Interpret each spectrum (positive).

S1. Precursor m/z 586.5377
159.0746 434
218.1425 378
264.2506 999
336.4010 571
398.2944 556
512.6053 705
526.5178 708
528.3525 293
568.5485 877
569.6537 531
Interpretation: Ion formula probably C35H72NO5+. tR 3645 s.

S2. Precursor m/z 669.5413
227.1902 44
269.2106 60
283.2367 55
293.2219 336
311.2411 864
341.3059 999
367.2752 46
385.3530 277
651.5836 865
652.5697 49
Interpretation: Ion formula probably C43H73O5+. tR 3655 s.

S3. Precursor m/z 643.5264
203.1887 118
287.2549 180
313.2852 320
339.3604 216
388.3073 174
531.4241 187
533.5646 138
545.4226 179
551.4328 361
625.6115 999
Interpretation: Ion formula C41H71O5+; adduct and structure open. A better scan would help confirm this. tR 3540 s.

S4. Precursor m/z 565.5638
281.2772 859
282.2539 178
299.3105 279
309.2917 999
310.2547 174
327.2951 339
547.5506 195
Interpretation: Ion formula C36H73N2O2+; adduct and structure open. A better scan would help confirm this. tR 3600 s.

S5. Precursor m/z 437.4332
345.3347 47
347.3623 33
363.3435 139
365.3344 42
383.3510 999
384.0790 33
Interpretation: Ion formula probably C29H57O2+. Another ion of the same compound would help confirm this. Some main peaks are unassigned, so the spectrum may be mixed. tR 3565 s.

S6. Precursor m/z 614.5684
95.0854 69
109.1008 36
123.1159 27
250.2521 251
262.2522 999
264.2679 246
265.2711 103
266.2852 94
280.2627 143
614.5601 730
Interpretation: Formula candidates: C37H76NO5+ (score 0.87, explains 72%). If C37H76NO5+: fragment formulas: 280.2627 C18H34NO+, 264.2679 C18H34N+, 262.2522 C18H32N+, 250.2521 C17H32N+, 95.0854 C7H11+. tR 3651 s.

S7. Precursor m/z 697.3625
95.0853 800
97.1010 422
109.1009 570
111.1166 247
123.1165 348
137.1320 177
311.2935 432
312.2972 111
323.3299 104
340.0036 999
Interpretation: Low-mass fragments fit 137.1320 C10H17+, 123.1165 C9H15+, 111.1166 C8H15+, 109.1009 C8H13+, 97.1010 C7H13+, 95.0853 C7H11+. tR 3534 s.

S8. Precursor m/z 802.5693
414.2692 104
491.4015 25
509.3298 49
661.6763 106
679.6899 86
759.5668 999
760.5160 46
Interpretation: C45H82NNaO7P+; most likely C45H82NO7P as [M+Na]+. No structure assigned. A better scan would help confirm this. tR 3573 s.
Peaks:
- m/z 759.5668 C44H81NaO6P+

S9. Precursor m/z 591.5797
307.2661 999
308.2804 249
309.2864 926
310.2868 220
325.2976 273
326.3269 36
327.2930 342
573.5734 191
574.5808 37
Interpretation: Ion formula C38H75N2O2+; adduct and structure open. A better scan would help confirm this. tR 3643 s.

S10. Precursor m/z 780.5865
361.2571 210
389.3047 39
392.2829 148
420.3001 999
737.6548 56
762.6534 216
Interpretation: Ion formula probably C45H83NO7P+. tR 3640 s.

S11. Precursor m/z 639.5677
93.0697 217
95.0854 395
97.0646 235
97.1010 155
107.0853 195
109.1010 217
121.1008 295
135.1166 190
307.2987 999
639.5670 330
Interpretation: Ion formula probably C43H75O3+. tR 3574 s.
Peaks:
- m/z 93.0697 C7H9+
- m/z 95.0854 C7H11+
- m/z 97.0646 C6H9O+
- m/z 97.1010 C7H13+
- m/z 107.0853 C8H11+
- m/z 109.1010 C8H13+
- m/z 121.1008 C9H13+
- m/z 135.1166 C10H15+
- m/z 307.2987 C21H39O+
- m/z 639.5670 C43H75O3+ (precursor)

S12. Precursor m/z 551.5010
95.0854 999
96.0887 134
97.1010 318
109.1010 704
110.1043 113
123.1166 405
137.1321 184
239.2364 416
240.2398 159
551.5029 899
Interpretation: Ion formula C35H67O4+; adduct and structure open. Likely class: Glycerolipids. tR 3650 s.
Peaks:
- m/z 95.0854 C7H11+
- m/z 97.1010 C7H13+
- m/z 109.1010 C8H13+
- m/z 123.1166 C9H15+
- m/z 137.1321 C10H17+
- m/z 239.2364 C16H31O+
- m/z 551.5029 C35H67O4+ (precursor)

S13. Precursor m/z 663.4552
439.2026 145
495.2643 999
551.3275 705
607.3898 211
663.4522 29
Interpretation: Likely Tris(2,4-di-tert-butylphenyl)phosphate, CC(C)(C)c1ccc(OP(=O)(Oc2ccc(C(C)(C)C)cc2C(C)(C)C)Oc2ccc(C(C)(C)C)cc2C(C)(C)C)c(C(C)(C)C)c1 (C42H63O4P, [M+H]+). tR 3581 s.
Chance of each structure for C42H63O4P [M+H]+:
- Tris(2,4-di-tert-butylphenyl)phosphate, CC(C)(C)c1ccc(OP(=O)(Oc2ccc(C(C)(C)C)cc2C(C)(C)C)Oc2ccc(C(C)(C)C)cc2C(C)(C)C)c(C(C)(C)C)c1: 80%
- tris(3,5-ditert-butylphenyl) phosphate, CC(C)(C)c1cc(OP(=O)(Oc2cc(C(C)(C)C)cc(C(C)(C)C)c2)Oc2cc(C(C)(C)C)cc(C(C)(C)C)c2)cc(C(C)(C)C)c1: 4%
- other: 16%
Peaks:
- m/z 439.2026 C26H32O4P+
- m/z 495.2643 C30H40O4P+
- m/z 551.3275 C34H48O4P+
- m/z 607.3898 C38H56O4P+
- m/z 663.4522 C42H64O4P+ (precursor)

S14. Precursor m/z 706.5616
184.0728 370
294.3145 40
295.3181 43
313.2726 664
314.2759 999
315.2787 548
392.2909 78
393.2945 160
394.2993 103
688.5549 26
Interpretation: Ion formula probably C39H79NO7P+. The selected precursor is its M+2 isotope peak. tR 3578 s.

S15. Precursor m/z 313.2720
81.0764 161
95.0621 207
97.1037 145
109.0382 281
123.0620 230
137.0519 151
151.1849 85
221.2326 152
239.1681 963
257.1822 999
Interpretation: Ion formula C19H37O3+; adduct and structure open. A better scan would help confirm this. Some main peaks are unassigned, so the spectrum may be mixed. tR 3650 s.

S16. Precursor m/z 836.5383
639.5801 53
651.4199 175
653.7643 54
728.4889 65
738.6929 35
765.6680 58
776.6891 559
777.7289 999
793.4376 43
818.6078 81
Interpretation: Ion formula C46H79NO10P+; adduct and structure open. A better scan would help confirm this. Some main peaks are unassigned, so the spectrum may be mixed. tR 3613 s.

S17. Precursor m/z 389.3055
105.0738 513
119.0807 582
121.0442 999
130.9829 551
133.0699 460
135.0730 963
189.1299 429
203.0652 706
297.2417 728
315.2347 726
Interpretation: Ion formula C25H41O3+; adduct and structure open. A better scan would help confirm this. Some main peaks are unassigned, so the spectrum may be mixed. tR 3583 s.

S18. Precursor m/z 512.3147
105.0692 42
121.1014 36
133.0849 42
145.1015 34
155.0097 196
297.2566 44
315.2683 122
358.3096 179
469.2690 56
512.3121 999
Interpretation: Low-mass fragments fit 145.1015 C11H13+, 121.1014 C9H13+, 105.0692 C8H9+. tR 3587 s.

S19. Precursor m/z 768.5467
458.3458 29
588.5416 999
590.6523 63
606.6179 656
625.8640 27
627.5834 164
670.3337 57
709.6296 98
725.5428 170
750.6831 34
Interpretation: Lipid PE 36:1 (C41H80NO8P, [M+Na]+); chains and positions are not fixed. A better scan would help confirm this. tR 3556 s.
Peaks:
- m/z 606.6179 C40H80NO2+
- m/z 627.5834 C39H80O3P+
- m/z 725.5428 C40H79NaO7P+

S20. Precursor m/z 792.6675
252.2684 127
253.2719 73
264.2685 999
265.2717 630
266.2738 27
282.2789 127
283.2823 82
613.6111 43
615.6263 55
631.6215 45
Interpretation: A weak lead: HexCer 42:2;O2, C48H91NO8, [M+H-H2O]+. tR 3655 s.
Peaks:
- m/z 252.2684 C17H34N+
- m/z 264.2685 C18H34N+
- m/z 282.2789 C18H36NO+
- m/z 613.6111 C39H81O4+

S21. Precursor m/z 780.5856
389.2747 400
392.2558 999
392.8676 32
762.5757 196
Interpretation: Ion formula C45H83NO7P+; adduct and structure open. Likely class: Glycerophospholipids. A better scan would help confirm this. tR 3577 s.
Peaks:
- m/z 762.5757 C45H81NO6P+

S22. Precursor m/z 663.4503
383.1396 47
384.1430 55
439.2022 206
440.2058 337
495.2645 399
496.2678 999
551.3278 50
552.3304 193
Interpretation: [M+H]+ of C42H63O4P; best candidate, uncertain: Tris(2,4-di-tert-butylphenyl)phosphate, CC(C)(C)c1ccc(OP(=O)(Oc2ccc(C(C)(C)C)cc2C(C)(C)C)Oc2ccc(C(C)(C)C)cc2C(C)(C)C)c(C(C)(C)C)c1. Some main peaks are unassigned, so the spectrum may be mixed. tR 3561 s.

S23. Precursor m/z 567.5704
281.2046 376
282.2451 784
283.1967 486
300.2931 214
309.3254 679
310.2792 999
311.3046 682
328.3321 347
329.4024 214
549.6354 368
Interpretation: Ion formula probably C36H73N2O2+. The selected precursor is its M+2 isotope peak. tR 3604 s.

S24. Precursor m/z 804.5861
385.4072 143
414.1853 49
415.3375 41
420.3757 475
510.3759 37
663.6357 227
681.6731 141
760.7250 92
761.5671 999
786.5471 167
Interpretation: Ion formula C47H83NO7P+; adduct and structure open. A better scan would help confirm this. tR 3590 s.
Peaks:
- m/z 761.5671 C45H80NO6P+•

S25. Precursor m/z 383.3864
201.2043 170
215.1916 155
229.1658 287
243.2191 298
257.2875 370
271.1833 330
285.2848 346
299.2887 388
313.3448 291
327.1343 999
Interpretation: Ion formula probably C25H51O2+. Some main peaks are unassigned, so the spectrum may be mixed. tR 3565 s.

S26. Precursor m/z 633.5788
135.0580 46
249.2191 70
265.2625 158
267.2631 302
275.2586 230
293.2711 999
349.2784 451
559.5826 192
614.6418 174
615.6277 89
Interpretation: Ion formula probably C41H77O4+. A better scan would help confirm this. tR 3653 s.

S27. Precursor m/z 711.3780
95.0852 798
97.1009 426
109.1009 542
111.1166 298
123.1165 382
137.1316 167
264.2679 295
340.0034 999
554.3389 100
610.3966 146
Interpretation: Low-mass fragments fit 137.1316 C10H17+, 123.1165 C9H15+, 111.1166 C8H15+, 109.1009 C8H13+, 97.1009 C7H13+, 95.0852 C7H11+. tR 3641 s.

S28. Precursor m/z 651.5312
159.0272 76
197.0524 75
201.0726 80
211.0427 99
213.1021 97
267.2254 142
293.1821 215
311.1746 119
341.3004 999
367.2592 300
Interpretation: Ion formula C43H71O4+; adduct and structure open. A better scan would help confirm this. Some main peaks are unassigned, so the spectrum may be mixed. tR 3660 s.

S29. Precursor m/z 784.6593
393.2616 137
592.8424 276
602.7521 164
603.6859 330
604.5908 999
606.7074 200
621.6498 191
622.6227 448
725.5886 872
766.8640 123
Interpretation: Ion formula probably C46H90NO8+. A better scan would help confirm this. tR 3661 s.
Peaks:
- m/z 393.2616 C23H37O5+
- m/z 604.5908 C44H76+•
- m/z 725.5886 C43H81O8+

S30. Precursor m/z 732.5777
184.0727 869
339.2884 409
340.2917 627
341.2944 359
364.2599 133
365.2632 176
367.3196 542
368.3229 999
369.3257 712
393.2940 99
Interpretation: Ion formula probably C41H81NO7P+. The selected precursor is its M+2 isotope peak. tR 3591 s.

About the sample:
Sample origin: Mus musculus
Mass spectrometer: LTQ Orbitrap Velos
Sample metadata: time: 2 days; strain: C57BL/6J; extract: MPLEx chloroform/methanol, lipid phase; treatment: West Nile virus E218A mutant; material: brain cortex; method: LC-MS/MS lipidomics, positive mode, C18 150 mm
Project: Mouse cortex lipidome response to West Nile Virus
